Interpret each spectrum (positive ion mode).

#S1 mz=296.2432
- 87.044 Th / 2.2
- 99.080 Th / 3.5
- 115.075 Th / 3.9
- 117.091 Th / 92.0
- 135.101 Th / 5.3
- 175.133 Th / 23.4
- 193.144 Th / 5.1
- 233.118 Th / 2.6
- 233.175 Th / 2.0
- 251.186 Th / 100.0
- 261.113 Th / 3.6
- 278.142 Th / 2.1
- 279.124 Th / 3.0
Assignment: Tentatively CCOCC(C)OCC(C)OCC(C)OCC(C)O (C14H30O5, [M+NH4]+). Likely class: Organooxygen compounds. (p = 0.62). Retention time: 4.6 min.
Fragment ions: 117.091 = C6H13O2+; 135.101 = C6H15O3+; 193.144 = C9H21O4+; 251.186 = C12H27O5+ (loss of C2H7N)
Possible structures for C14H30O5 [M+NH4]+ (probability): CCOCC(C)OCC(C)OCC(C)OCC(C)O 0.62; 2-[2-[2-(2-ethoxypropoxy)propoxy]propoxy]propan-1-ol, CCOC(C)COC(C)COC(C)COC(C)CO 0.06; not listed 0.32

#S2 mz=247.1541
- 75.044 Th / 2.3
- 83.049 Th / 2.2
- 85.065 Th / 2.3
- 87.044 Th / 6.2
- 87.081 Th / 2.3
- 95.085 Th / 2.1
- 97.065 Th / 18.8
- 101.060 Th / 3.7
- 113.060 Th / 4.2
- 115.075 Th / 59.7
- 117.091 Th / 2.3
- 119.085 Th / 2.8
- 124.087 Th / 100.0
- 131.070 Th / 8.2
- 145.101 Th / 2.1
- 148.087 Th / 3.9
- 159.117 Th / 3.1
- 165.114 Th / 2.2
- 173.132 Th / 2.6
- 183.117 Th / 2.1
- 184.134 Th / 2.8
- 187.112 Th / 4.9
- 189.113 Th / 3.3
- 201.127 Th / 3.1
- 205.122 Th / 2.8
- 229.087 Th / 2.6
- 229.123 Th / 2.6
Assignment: The ion is C12H23O5+. A better scan would help confirm this. Retention time: 4.5 min.

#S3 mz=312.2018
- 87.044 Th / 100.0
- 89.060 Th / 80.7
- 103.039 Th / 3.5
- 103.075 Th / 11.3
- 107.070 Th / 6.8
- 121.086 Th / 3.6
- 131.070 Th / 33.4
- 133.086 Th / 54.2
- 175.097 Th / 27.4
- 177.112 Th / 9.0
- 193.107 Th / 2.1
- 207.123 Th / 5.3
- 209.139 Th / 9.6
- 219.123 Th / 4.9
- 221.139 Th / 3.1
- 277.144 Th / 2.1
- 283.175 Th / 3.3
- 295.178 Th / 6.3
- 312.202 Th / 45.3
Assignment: C13H30NO7+; most likely C13H26O7 as [M+NH4]+. No structure assigned. (p = 0.80). Retention time: 4.0 min.
Fragment ions: 87.044 = C4H7O2+; 89.060 = C4H9O2+; 103.075 = C5H11O2+; 107.070 = C4H11O3+; 131.070 = C6H11O3+; 133.086 = C6H13O3+; 177.112 = C8H17O4+; 207.123 = C9H19O5+; 209.139 = C9H21O5+; 219.123 = C10H19O5+ (loss of C3H11NO2); 312.202 = C13H30NO7+ (precursor)
Possible structures for C13H26O7 [M+NH4]+ (probability): COCCOCCOCCOCCOCCC(=O)OC 0.29; OCCOCCOCCOCCOCCOCC1CO1 0.04; COCCOCCOCCOCCOCCOCC=O 0.04; not listed 0.63

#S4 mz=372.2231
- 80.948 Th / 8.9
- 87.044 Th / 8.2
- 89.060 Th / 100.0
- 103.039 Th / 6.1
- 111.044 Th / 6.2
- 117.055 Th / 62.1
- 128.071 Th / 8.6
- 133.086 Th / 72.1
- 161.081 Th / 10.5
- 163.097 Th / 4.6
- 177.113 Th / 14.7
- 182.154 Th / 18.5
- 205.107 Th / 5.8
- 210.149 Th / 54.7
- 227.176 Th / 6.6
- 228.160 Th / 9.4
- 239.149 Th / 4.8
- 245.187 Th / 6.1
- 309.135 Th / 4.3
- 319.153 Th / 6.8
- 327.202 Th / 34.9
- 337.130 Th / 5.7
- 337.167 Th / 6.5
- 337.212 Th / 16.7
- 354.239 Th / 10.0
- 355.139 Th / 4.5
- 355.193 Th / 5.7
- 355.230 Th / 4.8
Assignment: Tentative composition C15H34NO9+. (p = 0.59). Retention time: 4.0 min.
Fragment ions: 87.044 = C4H7O2+; 89.060 = C4H9O2+; 103.039 = C4H7O3+; 111.044 = C6H7O2+; 117.055 = C5H9O3+; 133.086 = C6H13O3+; 161.081 = C7H13O4+; 163.097 = C7H15O4+; 177.113 = C8H17O4+; 182.154 = C11H20NO+; 210.149 = C12H20NO2+; 228.160 = C12H22NO3+; 239.149 = C10H23O6+; 327.202 = C14H31O8+ (loss of CH3NO)

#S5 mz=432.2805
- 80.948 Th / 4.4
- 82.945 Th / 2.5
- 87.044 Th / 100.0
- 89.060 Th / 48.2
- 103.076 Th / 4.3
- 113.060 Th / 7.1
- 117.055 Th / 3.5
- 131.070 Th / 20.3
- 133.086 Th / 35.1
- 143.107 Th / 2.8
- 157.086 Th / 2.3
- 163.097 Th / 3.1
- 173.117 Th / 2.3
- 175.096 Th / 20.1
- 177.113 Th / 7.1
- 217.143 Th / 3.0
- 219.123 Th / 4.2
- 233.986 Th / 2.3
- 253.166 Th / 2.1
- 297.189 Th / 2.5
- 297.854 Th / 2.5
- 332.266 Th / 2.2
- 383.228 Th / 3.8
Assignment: Likely Nonaethylene glycol, OCCOCCOCCOCCOCCOCCOCCOCCOCCO (C18H38O10, [M+NH4]+). Likely class: Organooxygen compounds. (p = 0.77). Retention time: 4.6 min.
Fragment ions: 87.044 = C4H7O2+; 89.060 = C4H9O2+ from *CCOCCO; 103.076 = C5H11O2+; 113.060 = C6H9O2+; 131.070 = C6H11O3+; 133.086 = C6H13O3+ from *CCOCCOCCO; 175.096 = C8H15O4+; 177.113 = C8H17O4+ from *CCOCCOCCOCCO; 219.123 = C10H19O5+
Possible structures for C18H38O10 [M+NH4]+ (probability): Nonaethylene glycol, OCCOCCOCCOCCOCCOCCOCCOCCOCCO 0.77; not listed 0.23

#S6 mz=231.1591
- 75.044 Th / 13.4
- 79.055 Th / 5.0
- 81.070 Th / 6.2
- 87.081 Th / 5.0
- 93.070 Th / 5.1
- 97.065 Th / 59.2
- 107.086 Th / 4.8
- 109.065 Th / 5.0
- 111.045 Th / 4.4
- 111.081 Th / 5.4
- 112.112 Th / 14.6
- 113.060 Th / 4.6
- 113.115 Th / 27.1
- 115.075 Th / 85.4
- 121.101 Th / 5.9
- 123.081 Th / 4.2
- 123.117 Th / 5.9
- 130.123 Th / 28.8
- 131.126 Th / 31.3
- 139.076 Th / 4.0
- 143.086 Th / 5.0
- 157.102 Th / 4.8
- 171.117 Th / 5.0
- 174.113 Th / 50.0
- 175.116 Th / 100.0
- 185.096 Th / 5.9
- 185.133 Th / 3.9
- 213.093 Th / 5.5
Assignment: The ion is C12H23O4+. A better scan would help confirm this. Much of the strong signal is not assigned to this ion. Retention time: 4.5 min.

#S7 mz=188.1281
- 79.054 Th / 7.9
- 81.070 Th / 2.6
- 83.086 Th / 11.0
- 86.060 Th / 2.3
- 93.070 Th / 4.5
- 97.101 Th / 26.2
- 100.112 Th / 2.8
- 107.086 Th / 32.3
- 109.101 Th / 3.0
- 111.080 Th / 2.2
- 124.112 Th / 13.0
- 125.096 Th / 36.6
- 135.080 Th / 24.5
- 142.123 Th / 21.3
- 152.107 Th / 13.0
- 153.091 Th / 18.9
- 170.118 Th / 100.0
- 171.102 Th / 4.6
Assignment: Tentatively 9-amino-9-oxononanoic acid, NC(=O)CCCCCCCC(=O)O (C9H17NO3, [M+H]+). Likely class: Fatty Acyls. (p = 0.53). Retention time: 4.1 min.
Fragment ions: 79.054 = C6H7+; 83.086 = C6H11+; 93.070 = C7H9+ (loss of C2H9NO3); 97.101 = C7H13+ (loss of C2H5NO3); 107.086 = C8H11+ (loss of CH7NO3); 124.112 = C8H14N+ (loss of CH2O2 + H2O); 125.096 = C8H13O+ (loss of CH5NO2); 135.080 = C9H11O+ (loss of 2 H2O + NH3); 142.123 = C8H16NO+ (loss of CH2O2); 152.107 = C9H14NO+ (loss of 2 H2O); 153.091 = C9H13O2+ (loss of H2O + NH3); 170.118 = C9H16NO2+ (loss of H2O); 171.102 = C9H15O3+ (loss of NH3)
Possible structures for C9H17NO3 [M+H]+ (probability): 9-amino-9-oxononanoic acid, NC(=O)CCCCCCCC(=O)O 0.53; 8-amino-7-oxononanoic acid, CC(N)C(=O)CCCCCC(=O)O 0.07; 8-amino-2-methyl-8-oxooctanoic acid, CC(CCCCCC(N)=O)C(=O)O 0.05; not listed 0.35

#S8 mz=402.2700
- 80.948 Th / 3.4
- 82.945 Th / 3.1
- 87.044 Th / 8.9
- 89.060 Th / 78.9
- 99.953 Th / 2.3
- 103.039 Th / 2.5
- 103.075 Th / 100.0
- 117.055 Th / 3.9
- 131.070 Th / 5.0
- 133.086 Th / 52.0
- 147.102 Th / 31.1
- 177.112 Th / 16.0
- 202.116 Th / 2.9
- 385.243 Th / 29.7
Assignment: Likely COCCOCCOCCOCCOCCOCCOCCOCCO (C17H36O9, [M+NH4]+). Likely class: Organooxygen compounds. (p = 0.76). Retention time: 4.3 min.
Fragment ions: 87.044 = C4H7O2+; 89.060 = C4H9O2+; 103.075 = C5H11O2+ from *CCOCCOC; 131.070 = C6H11O3+; 133.086 = C6H13O3+; 147.102 = C7H15O3+ from *CCOCCOCCOC; 177.112 = C8H17O4+; 385.243 = C17H37O9+ (loss of NH3)
Possible structures for C17H36O9 [M+NH4]+ (probability): COCCOCCOCCOCCOCCOCCOCCOCCO 0.76; not listed 0.24

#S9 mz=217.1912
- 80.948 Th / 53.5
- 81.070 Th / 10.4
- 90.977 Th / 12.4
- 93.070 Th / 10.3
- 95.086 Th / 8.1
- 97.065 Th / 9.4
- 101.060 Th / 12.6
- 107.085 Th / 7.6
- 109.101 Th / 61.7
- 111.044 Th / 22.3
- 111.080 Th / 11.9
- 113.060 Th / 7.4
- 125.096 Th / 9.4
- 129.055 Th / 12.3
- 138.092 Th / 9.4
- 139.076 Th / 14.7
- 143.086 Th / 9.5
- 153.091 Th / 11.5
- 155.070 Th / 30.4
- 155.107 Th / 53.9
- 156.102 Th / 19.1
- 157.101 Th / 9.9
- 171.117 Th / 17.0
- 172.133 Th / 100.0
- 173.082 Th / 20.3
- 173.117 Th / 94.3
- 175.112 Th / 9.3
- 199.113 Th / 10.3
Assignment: The ion at 109.101 would be the monomer if this is a proton-bound dimer. Losses from the precursor: C2H7N to 172.133. By mass alone: 172.133 C9H18NO2+, 109.101 C8H13+, 101.060 C5H9O2+, 95.086 C7H11+, 81.070 C6H9+. Retention time: 4.1 min.

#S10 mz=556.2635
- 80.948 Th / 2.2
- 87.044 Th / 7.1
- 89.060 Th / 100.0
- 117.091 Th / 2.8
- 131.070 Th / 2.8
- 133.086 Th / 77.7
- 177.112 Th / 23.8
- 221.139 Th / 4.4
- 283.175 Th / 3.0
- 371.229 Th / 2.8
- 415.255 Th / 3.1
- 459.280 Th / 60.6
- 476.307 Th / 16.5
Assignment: Tentatively O=S(=O)(O)OCCOCCOCCOCCOCCOCCOCCOCCOCCOCCO (C20H42O14S, [M+NH4]+). Likely class: Organic sulfuric acids and derivatives. (p = 0.65). Retention time: 3.9 min.
Fragment ions: 87.044 = C4H7O2+; 89.060 = C4H9O2+; 133.086 = C6H13O3+; 177.112 = C8H17O4+; 221.139 = C10H21O5+; 459.280 = C20H43O11+ (loss of H3NO3S)
Possible structures for C20H42O14S [M+NH4]+ (probability): O=S(=O)(O)OCCOCCOCCOCCOCCOCCOCCOCCOCCOCCO 0.65; not listed 0.35

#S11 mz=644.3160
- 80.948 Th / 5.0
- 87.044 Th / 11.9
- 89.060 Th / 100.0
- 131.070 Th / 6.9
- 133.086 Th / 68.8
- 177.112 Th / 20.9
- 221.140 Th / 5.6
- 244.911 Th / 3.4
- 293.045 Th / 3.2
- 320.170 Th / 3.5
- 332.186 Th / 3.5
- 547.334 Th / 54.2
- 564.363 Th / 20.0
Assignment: Tentatively O=S(=O)(O)OCCOCCOCCOCCOCCOCCOCCOCCOCCOCCOCCOCCO (C24H50O16S, [M+NH4]+). (p = 0.64). Retention time: 4.3 min.
Fragment ions: 87.044 = C4H7O2+; 89.060 = C4H9O2+; 131.070 = C6H11O3+; 133.086 = C6H13O3+; 177.112 = C8H17O4+; 547.334 = C24H51O13+ (loss of H3NO3S)
Possible structures for C24H50O16S [M+NH4]+ (probability): O=S(=O)(O)OCCOCCOCCOCCOCCOCCOCCOCCOCCOCCOCCOCCO 0.64; not listed 0.36

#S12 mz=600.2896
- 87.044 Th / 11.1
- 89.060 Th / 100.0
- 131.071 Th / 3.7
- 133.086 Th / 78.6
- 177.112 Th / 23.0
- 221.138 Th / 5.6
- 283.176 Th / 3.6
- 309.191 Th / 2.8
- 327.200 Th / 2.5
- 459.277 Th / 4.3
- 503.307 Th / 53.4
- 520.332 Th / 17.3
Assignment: Tentatively O=S(=O)(O)OCCOCCOCCOCCOCCOCCOCCOCCOCCOCCOCCO (C22H46O15S, [M+NH4]+). (p = 0.67). Retention time: 4.1 min.
Fragment ions: 87.044 = C4H7O2+; 89.060 = C4H9O2+; 133.086 = C6H13O3+; 177.112 = C8H17O4+; 221.138 = C10H21O5+; 503.307 = C22H47O12+ (loss of H3NO3S)
Possible structures for C22H46O15S [M+NH4]+ (probability): O=S(=O)(O)OCCOCCOCCOCCOCCOCCOCCOCCOCCOCCOCCO 0.67; not listed 0.33

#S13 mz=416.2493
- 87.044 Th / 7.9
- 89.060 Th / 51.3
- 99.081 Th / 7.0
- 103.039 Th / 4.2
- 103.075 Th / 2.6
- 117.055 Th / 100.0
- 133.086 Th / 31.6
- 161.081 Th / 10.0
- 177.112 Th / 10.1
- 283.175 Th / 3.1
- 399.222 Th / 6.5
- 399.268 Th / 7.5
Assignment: [M+NH4]+ of C17H34O10; a weak lead is COC(=O)COCCOCCOCCOCCOCCOCCOCCO or something close to it. Likely class: Carboxylic acids and derivatives. (p = 0.52). Retention time: 4.4 min.
Fragment ions: 87.044 = C4H7O2+; 89.060 = C4H9O2+; 99.081 = C6H11O+; 103.039 = C4H7O3+; 117.055 = C5H9O3+; 133.086 = C6H13O3+; 161.081 = C7H13O4+; 177.112 = C8H17O4+; 399.222 = C17H35O10+ (loss of NH3)
Possible structures for C17H34O10 [M+NH4]+ (probability): COC(=O)COCCOCCOCCOCCOCCOCCOCCO 0.38; not listed 0.62

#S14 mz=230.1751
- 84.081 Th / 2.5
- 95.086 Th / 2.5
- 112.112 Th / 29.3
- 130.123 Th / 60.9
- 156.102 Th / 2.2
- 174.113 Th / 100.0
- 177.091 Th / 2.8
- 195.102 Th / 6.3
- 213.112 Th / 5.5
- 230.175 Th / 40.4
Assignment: Likely Icaridin, CCC(C)OC(=O)N1CCCCC1CCO (C12H23NO3, [M+H]+). Likely class: Piperidines. (p = 0.81). Retention time: 4.5 min.
Fragment ions: 112.112 = C7H14N+; 130.123 = C7H16NO+ from *N1CCCCC1CCO; 174.113 = C8H16NO3+ from *OC(=O)N1CCCCC1CCO; 230.175 = C12H24NO3+ (precursor)
Possible structures for C12H23NO3 [M+H]+ (probability): Icaridin, CCC(C)OC(=O)N1CCCCC1CCO 0.81; not listed 0.19

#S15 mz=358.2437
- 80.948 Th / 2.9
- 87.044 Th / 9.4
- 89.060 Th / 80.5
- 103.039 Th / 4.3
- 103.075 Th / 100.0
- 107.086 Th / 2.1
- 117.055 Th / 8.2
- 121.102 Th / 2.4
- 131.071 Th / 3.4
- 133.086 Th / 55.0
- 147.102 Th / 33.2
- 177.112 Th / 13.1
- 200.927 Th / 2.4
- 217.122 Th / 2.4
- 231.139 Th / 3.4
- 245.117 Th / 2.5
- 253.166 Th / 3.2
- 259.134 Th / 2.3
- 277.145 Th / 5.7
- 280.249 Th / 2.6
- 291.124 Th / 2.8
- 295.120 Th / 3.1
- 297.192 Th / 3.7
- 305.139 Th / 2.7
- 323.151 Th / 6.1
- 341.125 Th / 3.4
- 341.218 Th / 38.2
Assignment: Likely COCCOCCOCCOCCOCCOCCOCCO (C15H32O8, [M+NH4]+). (p = 0.75). Retention time: 4.0 min.
Fragment ions: 87.044 = C4H7O2+; 89.060 = C4H9O2+; 103.039 = C4H7O3+; 103.075 = C5H11O2+ from *CCOCCOC; 117.055 = C5H9O3+; 133.086 = C6H13O3+; 147.102 = C7H15O3+ from *CCOCCOCCOC; 177.112 = C8H17O4+; 341.218 = C15H33O8+ (loss of NH3)
Possible structures for C15H32O8 [M+NH4]+ (probability): COCCOCCOCCOCCOCCOCCOCCO 0.75; not listed 0.25

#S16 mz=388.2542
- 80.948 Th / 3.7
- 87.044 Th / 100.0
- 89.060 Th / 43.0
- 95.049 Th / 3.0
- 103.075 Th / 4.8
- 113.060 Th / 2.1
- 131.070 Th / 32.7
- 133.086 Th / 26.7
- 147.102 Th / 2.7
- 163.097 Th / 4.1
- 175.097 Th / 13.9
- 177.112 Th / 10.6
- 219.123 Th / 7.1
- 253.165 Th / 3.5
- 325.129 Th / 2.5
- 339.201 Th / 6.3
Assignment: [M+NH4]+ of C16H34O9; a weak lead is COC(COCCOCCOCCOCCOCCOCCO)OC or something close to it. Likely class: Organooxygen compounds. (p = 0.51). Retention time: 4.3 min.
Fragment ions: 87.044 = C4H7O2+; 89.060 = C4H9O2+; 103.075 = C5H11O2+; 131.070 = C6H11O3+; 133.086 = C6H13O3+; 163.097 = C7H15O4+; 175.097 = C8H15O4+; 177.112 = C8H17O4+; 339.201 = C15H31O8+ (loss of CH7NO)
Possible structures for C16H34O9 [M+NH4]+ (probability): Octaethylene glycol, OCCOCCOCCOCCOCCOCCOCCOCCO 0.30; COC(COCCOCCOCCOCCOCCOCCO)OC 0.15; not listed 0.55

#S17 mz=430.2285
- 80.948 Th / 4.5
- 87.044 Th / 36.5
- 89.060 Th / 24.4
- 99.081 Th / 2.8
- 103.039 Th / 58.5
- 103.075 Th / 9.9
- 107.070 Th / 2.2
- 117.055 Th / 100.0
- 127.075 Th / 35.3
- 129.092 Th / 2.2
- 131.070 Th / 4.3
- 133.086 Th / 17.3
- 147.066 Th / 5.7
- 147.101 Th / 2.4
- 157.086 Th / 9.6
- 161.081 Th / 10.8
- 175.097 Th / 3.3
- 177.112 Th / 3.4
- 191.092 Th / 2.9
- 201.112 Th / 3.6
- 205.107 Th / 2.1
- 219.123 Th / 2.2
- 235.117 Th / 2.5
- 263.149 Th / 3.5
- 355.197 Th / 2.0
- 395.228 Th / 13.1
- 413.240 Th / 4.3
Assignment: Likely COC(=O)COCCOCCOCCOCCOCCOCCOCC(=O)O (C17H32O11, [M+NH4]+). Likely class: Carboxylic acids and derivatives. (p = 0.71). Retention time: 4.6 min.
Fragment ions: 87.044 = C4H7O2+; 89.060 = C4H9O2+; 103.039 = C4H7O3+; 103.075 = C5H11O2+; 117.055 = C5H9O3+ from *CCOCC(=O)OC; 127.075 = C7H11O2+; 131.070 = C6H11O3+; 133.086 = C6H13O3+; 147.066 = C6H11O4+; 157.086 = C8H13O3+; 161.081 = C7H13O4+ from *CCOCCOCC(=O)OC
Possible structures for C17H32O11 [M+NH4]+ (probability): COC(=O)COCCOCCOCCOCCOCCOCCOCC(=O)O 0.71; not listed 0.29

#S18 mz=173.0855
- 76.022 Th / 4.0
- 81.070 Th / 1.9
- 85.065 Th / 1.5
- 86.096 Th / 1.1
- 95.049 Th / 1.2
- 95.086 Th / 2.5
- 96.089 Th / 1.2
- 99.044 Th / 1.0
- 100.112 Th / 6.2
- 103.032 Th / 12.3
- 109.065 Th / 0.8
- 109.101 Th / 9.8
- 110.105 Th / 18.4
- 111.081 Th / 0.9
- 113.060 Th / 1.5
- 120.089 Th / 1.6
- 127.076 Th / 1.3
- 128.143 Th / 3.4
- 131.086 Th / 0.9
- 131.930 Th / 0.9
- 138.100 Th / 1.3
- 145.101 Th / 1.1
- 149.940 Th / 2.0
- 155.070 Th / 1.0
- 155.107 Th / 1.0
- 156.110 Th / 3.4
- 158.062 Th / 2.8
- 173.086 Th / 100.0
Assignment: Tentative composition C6H13N4S+. Retention time: 4.4 min.

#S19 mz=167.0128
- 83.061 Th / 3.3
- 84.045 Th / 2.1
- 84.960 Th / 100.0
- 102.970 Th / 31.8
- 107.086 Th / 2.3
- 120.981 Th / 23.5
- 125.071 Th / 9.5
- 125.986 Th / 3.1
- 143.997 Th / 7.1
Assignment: Reads as inorganic or metal-containing ion. (p = 0.80). Retention time: 4.0 min.

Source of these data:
Source given for the study: environmental samples
MS platform: Q Exactive
Study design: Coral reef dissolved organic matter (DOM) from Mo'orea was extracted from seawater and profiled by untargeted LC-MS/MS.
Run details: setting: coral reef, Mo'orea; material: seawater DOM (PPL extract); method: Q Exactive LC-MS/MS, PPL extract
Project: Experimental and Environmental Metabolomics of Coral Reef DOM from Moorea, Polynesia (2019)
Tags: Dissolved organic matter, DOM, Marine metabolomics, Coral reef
